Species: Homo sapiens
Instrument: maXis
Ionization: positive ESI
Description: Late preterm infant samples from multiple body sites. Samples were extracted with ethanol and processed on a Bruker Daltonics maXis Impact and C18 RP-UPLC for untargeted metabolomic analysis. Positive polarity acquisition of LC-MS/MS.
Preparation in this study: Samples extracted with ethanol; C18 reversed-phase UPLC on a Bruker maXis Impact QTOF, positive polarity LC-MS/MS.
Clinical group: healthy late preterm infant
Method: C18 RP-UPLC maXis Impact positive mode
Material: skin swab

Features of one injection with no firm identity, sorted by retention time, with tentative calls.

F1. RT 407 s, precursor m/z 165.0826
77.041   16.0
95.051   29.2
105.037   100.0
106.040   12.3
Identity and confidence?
Best ion formula, uncertain: C10H11O2+. The selected precursor is its M+2 isotope peak.

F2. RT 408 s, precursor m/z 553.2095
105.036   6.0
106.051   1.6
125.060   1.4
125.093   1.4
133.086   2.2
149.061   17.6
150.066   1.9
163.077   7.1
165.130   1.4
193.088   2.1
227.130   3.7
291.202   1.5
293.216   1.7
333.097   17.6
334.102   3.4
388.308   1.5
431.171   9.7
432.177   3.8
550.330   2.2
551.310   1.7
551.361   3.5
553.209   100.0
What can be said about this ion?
C28H34NaO10+; most likely C28H34O10 as [M+Na]+. No structure assigned. (p = 0.72).
Peak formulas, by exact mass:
125.060: C7H9O2+
125.093: C6H14NaO+
133.086: C6H13O3+
149.061: C9H9O2+
163.077: C10H11O2+
193.088: C11H13O3+
227.130: C12H19O4+
553.209: precursor
Chance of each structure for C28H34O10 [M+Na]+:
0.07 bis[2-(2-benzoyloxyethoxy)ethyl] hexanedioate, O=C(CCCCC(=O)OCCOCCOC(=O)c1ccccc1)OCCOCCOC(=O)c1ccccc1
0.04 O=C(CCC(=O)OCCOCCOC(=O)c1ccccc1)OCCCOCCCOC(=O)c1ccccc1 (in silico)
0.89 other

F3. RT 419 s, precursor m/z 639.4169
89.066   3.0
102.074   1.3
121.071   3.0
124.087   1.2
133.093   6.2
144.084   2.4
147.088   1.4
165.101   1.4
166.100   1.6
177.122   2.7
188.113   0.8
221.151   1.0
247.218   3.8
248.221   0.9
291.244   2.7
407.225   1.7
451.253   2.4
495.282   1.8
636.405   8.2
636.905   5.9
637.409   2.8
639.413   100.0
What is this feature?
Best ion formula, uncertain: C33H60NaO10+. This scan alone may not settle the call.

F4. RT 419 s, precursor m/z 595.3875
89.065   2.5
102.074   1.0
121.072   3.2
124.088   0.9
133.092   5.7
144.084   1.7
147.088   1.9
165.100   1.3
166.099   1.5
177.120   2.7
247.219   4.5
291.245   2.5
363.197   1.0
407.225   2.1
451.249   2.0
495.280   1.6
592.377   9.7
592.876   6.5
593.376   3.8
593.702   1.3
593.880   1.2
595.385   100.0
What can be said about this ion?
Best ion formula, uncertain: C31H56NaO9+. This scan alone may not settle the call.

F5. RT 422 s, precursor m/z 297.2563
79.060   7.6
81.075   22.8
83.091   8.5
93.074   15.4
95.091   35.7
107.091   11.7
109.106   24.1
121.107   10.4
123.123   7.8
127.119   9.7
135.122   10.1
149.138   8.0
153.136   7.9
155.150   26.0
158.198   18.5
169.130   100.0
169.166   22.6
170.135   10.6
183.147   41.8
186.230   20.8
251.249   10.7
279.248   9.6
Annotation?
Losses from the precursor: CH2O2 to 251.249. Fragments with one fitting formula: 149.138 C5H17N4O+.

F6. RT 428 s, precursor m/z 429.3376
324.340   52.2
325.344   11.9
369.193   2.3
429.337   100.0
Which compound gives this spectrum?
Formula candidates: C28H45O3+ 0.43.

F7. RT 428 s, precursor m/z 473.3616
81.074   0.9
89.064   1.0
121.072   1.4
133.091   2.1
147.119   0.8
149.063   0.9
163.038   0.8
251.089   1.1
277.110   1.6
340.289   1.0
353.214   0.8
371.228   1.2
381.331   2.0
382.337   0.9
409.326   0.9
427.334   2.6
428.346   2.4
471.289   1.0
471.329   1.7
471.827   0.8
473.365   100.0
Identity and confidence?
Best ion formula, uncertain: C30H49O4+. This scan alone may not settle the call.

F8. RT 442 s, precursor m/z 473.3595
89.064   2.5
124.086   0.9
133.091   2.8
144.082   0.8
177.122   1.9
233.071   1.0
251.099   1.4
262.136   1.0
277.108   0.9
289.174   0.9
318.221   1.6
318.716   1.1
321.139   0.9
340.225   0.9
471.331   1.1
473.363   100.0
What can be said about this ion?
Best ion formula, uncertain: C30H49O4+. This scan alone may not settle the call.
